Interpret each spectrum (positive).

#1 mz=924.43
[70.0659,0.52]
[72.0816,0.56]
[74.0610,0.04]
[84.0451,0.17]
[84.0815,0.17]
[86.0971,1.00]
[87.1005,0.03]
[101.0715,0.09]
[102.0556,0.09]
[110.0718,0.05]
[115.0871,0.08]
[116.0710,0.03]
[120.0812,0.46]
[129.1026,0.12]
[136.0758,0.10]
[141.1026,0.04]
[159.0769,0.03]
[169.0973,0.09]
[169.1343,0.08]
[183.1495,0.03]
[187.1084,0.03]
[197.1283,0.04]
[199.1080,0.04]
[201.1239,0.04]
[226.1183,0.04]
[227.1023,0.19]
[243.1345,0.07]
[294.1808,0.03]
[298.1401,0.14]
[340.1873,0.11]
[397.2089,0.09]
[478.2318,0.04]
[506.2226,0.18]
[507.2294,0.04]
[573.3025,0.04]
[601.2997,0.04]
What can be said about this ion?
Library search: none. No formula scored well. By mass alone: 169.1343 C9H17N2O+, 129.1026 C6H13N2O+, 115.0871 C5H11N2O+, 102.0556 C4H8NO2+, 101.0715 C4H9N2O+, 86.0971 C5H12N+, 84.0815 C5H10N+, 84.0451 C4H6NO+, 72.0816 C4H10N+, 70.0659 C4H8N+. Retention 8.7 min.

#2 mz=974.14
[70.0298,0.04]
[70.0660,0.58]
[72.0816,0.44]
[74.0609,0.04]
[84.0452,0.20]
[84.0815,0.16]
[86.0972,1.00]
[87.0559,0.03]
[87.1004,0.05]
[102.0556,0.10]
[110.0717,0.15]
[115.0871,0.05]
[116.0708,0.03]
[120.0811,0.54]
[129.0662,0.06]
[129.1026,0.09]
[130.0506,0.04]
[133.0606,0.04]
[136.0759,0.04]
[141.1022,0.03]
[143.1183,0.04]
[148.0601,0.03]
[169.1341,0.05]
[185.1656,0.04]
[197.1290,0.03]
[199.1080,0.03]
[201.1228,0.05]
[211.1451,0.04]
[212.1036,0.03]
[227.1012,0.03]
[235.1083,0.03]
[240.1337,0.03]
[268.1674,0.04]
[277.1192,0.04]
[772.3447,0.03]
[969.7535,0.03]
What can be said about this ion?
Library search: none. No formula scored well. By mass alone: 129.1026 C6H13N2O+, 129.0662 C5H9N2O2+, 115.0871 C5H11N2O+, 110.0717 C5H8N3+, 102.0556 C4H8NO2+, 86.0972 C5H12N+, 84.0815 C5H10N+, 84.0452 C4H6NO+, 72.0816 C4H10N+, 70.0660 C4H8N+. Retention 8.7 min.

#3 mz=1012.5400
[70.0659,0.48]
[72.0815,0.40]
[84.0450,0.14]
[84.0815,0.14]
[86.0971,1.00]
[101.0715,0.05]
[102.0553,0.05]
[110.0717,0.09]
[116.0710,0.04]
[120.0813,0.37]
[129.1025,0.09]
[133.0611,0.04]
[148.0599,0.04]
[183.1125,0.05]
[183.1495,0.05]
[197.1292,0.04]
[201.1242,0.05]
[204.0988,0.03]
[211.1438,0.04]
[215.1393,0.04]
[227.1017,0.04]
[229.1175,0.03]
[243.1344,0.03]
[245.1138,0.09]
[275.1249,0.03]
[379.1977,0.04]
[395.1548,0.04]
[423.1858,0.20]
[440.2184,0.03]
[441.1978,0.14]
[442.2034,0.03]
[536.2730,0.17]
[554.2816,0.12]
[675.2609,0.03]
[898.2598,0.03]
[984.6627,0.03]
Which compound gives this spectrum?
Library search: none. No formula scored well. By mass alone: 129.1025 C6H13N2O+, 110.0717 C5H8N3+, 102.0553 C4H8NO2+, 86.0971 C5H12N+, 84.0815 C5H10N+, 84.0450 C4H6NO+, 72.0815 C4H10N+, 70.0659 C4H8N+. Retention 8.7 min.

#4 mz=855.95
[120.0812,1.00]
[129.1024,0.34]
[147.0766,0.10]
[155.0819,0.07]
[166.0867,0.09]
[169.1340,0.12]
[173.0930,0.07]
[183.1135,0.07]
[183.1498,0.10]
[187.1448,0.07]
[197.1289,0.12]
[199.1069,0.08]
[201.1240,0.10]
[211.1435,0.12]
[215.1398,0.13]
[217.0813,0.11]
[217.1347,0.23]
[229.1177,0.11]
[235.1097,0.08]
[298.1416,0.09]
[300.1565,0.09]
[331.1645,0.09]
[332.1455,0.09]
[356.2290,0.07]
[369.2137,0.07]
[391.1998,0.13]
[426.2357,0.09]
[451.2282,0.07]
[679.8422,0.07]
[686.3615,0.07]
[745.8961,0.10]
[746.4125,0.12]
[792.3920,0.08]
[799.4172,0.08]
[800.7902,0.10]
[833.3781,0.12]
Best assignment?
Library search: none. No formula scored well. By mass alone: 169.1340 C9H17N2O+, 155.0819 C7H11N2O2+, 147.0766 C5H11N2O3+, 129.1024 C6H13N2O+. Retention 8.7 min.

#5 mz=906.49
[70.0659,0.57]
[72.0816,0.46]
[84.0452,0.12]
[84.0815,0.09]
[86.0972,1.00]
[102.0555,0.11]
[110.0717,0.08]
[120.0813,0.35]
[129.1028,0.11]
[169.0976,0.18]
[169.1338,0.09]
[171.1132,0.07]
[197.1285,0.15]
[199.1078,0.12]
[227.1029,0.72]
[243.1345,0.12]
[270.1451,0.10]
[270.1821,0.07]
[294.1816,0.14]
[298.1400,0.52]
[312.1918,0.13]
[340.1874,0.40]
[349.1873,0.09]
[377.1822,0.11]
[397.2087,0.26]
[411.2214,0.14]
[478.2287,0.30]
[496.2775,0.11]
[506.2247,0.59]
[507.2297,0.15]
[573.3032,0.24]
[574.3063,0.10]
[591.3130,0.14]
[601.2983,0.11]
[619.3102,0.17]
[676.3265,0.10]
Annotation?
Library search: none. No formula scored well. By mass alone: 171.1132 C8H15N2O2+, 169.0976 C8H13N2O2+, 129.1028 C6H13N2O+, 110.0717 C5H8N3+, 102.0555 C4H8NO2+, 86.0972 C5H12N+, 84.0815 C5H10N+, 84.0452 C4H6NO+, 72.0816 C4H10N+, 70.0659 C4H8N+. Retention 8.7 min.

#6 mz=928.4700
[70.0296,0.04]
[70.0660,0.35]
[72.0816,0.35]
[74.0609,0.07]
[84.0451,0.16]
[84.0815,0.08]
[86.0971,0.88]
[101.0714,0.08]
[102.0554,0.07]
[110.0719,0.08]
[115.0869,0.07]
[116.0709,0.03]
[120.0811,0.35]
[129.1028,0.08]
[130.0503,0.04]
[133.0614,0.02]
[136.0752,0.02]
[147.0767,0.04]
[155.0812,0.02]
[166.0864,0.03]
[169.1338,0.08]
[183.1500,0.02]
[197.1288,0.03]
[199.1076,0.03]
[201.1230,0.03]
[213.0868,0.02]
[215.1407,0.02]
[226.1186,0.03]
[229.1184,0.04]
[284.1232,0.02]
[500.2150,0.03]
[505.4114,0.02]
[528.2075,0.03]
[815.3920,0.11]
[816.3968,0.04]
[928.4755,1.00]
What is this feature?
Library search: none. No formula scored well. By mass alone: 129.1028 C6H13N2O+, 115.0869 C5H11N2O+, 102.0554 C4H8NO2+, 101.0714 C4H9N2O+, 86.0971 C5H12N+, 84.0815 C5H10N+, 84.0451 C4H6NO+, 74.0609 C3H8NO+, 72.0816 C4H10N+, 70.0660 C4H8N+. Retention 8.7 min.

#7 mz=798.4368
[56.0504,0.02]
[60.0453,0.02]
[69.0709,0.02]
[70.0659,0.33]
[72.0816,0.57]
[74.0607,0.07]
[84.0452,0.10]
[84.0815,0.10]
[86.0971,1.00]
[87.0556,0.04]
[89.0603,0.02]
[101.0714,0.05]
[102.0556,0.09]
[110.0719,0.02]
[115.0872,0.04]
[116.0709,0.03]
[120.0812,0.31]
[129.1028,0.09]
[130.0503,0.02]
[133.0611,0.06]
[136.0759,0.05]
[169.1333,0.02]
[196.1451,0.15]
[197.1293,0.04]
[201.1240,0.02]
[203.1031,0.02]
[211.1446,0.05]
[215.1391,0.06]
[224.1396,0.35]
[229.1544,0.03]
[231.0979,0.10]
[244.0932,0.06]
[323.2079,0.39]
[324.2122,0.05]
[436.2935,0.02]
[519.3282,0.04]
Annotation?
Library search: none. No formula scored well. By mass alone: 129.1028 C6H13N2O+, 102.0556 C4H8NO2+, 101.0714 C4H9N2O+, 86.0971 C5H12N+, 84.0815 C5H10N+, 84.0452 C4H6NO+, 74.0607 C3H8NO+, 72.0816 C4H10N+, 70.0659 C4H8N+. Retention 8.7 min.

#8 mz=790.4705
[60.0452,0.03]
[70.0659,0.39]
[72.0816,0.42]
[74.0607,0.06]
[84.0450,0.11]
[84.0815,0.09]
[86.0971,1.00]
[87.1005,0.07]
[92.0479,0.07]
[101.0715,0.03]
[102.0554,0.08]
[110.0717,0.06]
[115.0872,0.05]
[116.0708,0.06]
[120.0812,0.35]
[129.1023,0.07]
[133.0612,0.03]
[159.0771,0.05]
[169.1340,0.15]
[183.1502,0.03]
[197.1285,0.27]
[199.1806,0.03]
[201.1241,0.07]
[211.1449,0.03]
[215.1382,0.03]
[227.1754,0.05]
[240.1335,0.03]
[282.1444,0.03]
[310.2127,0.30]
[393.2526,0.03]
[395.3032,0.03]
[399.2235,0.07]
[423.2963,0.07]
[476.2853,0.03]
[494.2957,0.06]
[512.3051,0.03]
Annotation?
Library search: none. No formula scored well. By mass alone: 169.1340 C9H17N2O+, 159.0771 C6H11N2O3+, 116.0708 C5H10NO2+, 115.0872 C5H11N2O+, 110.0717 C5H8N3+, 102.0554 C4H8NO2+, 86.0971 C5H12N+, 84.0815 C5H10N+, 84.0450 C4H6NO+, 74.0607 C3H8NO+, 72.0816 C4H10N+, 70.0659 C4H8N+. Retention 8.7 min.

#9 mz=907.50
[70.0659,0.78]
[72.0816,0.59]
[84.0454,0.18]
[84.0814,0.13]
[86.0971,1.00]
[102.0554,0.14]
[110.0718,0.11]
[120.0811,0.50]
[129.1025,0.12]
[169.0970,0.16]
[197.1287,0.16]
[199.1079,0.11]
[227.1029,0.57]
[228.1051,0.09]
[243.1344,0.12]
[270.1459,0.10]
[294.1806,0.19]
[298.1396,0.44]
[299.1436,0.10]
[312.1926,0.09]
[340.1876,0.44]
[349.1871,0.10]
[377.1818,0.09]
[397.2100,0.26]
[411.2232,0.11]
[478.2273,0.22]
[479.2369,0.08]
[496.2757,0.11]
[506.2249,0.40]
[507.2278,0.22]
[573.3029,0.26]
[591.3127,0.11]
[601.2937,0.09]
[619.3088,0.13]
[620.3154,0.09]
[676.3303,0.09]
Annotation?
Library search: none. No formula scored well. By mass alone: 129.1025 C6H13N2O+, 102.0554 C4H8NO2+, 86.0971 C5H12N+, 84.0814 C5H10N+, 72.0816 C4H10N+, 70.0659 C4H8N+. Retention 8.7 min.

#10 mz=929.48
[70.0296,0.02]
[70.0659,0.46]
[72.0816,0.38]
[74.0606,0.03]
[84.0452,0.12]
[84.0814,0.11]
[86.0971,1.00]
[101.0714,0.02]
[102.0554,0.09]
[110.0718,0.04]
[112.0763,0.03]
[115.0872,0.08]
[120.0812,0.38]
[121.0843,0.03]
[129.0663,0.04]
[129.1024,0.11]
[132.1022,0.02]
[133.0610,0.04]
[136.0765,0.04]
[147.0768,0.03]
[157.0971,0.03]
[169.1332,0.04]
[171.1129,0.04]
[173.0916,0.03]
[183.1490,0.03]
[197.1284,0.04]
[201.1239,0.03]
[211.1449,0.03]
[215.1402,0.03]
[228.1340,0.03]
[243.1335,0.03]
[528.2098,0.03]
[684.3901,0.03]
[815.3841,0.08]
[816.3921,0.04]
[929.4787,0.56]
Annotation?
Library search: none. No formula scored well. By mass alone: 129.1024 C6H13N2O+, 115.0872 C5H11N2O+, 102.0554 C4H8NO2+, 86.0971 C5H12N+, 84.0814 C5H10N+, 84.0452 C4H6NO+, 72.0816 C4H10N+, 70.0659 C4H8N+. Retention 8.7 min.

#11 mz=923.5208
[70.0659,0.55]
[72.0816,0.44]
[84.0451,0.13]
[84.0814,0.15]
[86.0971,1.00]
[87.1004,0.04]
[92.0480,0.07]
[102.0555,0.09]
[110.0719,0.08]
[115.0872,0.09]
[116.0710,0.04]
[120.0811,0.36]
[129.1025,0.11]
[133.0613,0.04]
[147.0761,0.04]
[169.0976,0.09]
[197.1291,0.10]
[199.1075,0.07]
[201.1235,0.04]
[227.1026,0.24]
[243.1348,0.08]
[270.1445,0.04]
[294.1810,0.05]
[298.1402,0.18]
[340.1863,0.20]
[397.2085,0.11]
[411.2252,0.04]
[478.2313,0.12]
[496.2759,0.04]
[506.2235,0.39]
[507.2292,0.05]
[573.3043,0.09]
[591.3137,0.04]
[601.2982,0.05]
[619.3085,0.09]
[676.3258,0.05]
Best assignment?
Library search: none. No formula scored well. By mass alone: 169.0976 C8H13N2O2+, 129.1025 C6H13N2O+, 115.0872 C5H11N2O+, 102.0555 C4H8NO2+, 86.0971 C5H12N+, 84.0814 C5H10N+, 84.0451 C4H6NO+, 72.0816 C4H10N+, 70.0659 C4H8N+. Retention 8.7 min.

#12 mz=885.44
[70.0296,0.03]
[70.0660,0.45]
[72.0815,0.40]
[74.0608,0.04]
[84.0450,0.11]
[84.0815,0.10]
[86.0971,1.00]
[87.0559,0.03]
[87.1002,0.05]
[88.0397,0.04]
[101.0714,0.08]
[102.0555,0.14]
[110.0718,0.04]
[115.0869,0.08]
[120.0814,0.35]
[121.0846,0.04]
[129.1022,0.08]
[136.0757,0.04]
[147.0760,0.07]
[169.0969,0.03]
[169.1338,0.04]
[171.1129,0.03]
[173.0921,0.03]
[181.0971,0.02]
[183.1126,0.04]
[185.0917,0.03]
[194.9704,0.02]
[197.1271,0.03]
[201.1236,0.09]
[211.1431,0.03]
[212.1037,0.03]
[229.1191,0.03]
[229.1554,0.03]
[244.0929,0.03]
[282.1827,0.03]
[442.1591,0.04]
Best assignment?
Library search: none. No formula scored well. By mass alone: 115.0869 C5H11N2O+, 102.0555 C4H8NO2+, 101.0714 C4H9N2O+, 86.0971 C5H12N+, 84.0815 C5H10N+, 84.0450 C4H6NO+, 72.0815 C4H10N+, 70.0660 C4H8N+. Retention 8.8 min.

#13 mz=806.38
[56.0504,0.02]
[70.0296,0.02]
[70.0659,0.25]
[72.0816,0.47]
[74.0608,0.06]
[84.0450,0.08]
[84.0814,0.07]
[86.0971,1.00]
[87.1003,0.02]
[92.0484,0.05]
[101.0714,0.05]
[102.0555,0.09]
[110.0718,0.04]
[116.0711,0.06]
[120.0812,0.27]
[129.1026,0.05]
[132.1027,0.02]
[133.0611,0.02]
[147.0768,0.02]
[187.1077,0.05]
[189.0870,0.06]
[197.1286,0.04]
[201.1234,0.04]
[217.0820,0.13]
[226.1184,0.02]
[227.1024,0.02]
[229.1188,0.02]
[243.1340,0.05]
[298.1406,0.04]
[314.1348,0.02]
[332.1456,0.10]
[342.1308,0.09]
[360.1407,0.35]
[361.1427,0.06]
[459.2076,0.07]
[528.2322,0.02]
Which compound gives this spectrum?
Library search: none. No formula scored well. By mass alone: 129.1026 C6H13N2O+, 116.0711 C5H10NO2+, 102.0555 C4H8NO2+, 86.0971 C5H12N+, 84.0814 C5H10N+, 84.0450 C4H6NO+, 74.0608 C3H8NO+, 72.0816 C4H10N+, 70.0659 C4H8N+. Retention 8.8 min.

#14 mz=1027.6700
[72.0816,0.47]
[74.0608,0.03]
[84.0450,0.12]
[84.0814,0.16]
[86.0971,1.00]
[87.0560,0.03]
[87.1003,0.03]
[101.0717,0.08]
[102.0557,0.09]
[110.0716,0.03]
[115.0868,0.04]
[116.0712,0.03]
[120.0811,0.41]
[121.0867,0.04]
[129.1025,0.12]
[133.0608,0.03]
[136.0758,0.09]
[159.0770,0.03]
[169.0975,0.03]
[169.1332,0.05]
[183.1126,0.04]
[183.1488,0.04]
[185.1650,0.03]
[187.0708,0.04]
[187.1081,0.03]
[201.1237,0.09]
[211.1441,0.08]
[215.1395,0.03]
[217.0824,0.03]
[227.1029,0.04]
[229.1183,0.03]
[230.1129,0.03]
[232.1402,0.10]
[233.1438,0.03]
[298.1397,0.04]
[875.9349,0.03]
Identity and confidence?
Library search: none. No formula scored well. By mass alone: 129.1025 C6H13N2O+, 102.0557 C4H8NO2+, 101.0717 C4H9N2O+, 86.0971 C5H12N+, 84.0814 C5H10N+, 84.0450 C4H6NO+, 72.0816 C4H10N+. Retention 8.8 min.

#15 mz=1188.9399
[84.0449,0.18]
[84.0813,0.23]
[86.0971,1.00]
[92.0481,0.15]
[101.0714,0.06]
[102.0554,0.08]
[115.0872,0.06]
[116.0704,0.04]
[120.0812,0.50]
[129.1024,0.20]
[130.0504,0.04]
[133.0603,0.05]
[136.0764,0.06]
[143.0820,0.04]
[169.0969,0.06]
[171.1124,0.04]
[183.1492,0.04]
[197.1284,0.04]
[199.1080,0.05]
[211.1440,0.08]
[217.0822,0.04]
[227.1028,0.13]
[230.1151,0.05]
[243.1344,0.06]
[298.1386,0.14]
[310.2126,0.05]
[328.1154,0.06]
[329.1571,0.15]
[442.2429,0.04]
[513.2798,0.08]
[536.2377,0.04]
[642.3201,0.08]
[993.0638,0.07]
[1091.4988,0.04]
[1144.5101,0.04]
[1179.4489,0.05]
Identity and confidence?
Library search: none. No formula scored well. By mass alone: 136.0764 C8H10NO+, 129.1024 C6H13N2O+, 115.0872 C5H11N2O+, 102.0554 C4H8NO2+, 101.0714 C4H9N2O+, 86.0971 C5H12N+, 84.0813 C5H10N+, 84.0449 C4H6NO+. Retention 8.8 min.

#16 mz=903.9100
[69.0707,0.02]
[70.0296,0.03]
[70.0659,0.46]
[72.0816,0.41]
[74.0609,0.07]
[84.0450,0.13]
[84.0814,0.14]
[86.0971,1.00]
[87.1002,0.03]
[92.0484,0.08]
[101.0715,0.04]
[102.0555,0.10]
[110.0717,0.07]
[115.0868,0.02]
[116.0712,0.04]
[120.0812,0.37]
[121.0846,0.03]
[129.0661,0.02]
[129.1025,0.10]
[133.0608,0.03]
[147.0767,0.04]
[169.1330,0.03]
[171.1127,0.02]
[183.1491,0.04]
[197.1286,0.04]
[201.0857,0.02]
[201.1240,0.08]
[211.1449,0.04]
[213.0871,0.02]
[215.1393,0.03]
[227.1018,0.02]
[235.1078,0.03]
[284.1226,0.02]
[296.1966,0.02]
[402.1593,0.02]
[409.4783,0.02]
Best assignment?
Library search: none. No formula scored well. By mass alone: 129.1025 C6H13N2O+, 110.0717 C5H8N3+, 102.0555 C4H8NO2+, 86.0971 C5H12N+, 84.0814 C5H10N+, 84.0450 C4H6NO+, 74.0609 C3H8NO+, 72.0816 C4H10N+, 70.0659 C4H8N+. Retention 8.8 min.

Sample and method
Organism or sample type: Nostoc punctiforme
MS platform: Q Exactive
Preparation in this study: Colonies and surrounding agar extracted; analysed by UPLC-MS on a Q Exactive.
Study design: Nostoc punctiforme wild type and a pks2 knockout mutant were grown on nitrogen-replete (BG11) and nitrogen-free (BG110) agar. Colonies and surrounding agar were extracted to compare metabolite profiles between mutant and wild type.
Genotype: wild type
Strain: ATCC 29133 (PCC 73102)
Data set: Nostoc punctiforme ATCC 29133
MassIVE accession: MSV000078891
